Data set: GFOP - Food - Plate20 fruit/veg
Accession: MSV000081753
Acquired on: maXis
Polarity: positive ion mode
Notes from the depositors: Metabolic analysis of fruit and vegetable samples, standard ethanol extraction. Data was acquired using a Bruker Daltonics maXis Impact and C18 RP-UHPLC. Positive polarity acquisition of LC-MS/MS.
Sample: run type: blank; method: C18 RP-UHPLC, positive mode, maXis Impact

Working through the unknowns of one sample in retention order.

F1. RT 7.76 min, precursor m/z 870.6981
mz 184.0738 intensity 100 C5H15NO4P+
Best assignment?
Likely the lipid PC 42:2 (C50H96NO8P, [M+H]+). Estimated probability 0.84.

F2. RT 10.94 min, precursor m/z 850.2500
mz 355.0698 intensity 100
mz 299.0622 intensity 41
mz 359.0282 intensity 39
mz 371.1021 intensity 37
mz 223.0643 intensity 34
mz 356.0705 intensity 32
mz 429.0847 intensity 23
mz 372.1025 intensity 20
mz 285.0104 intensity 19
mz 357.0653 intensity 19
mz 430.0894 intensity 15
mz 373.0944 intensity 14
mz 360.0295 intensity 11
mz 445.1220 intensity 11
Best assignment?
Reads as siloxane background ion. Estimated probability 0.95.

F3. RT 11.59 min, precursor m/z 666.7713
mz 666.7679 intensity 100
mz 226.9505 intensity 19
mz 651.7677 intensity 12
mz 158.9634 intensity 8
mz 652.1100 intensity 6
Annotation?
Reads as inorganic or metal-containing ion. Estimated probability 0.80.
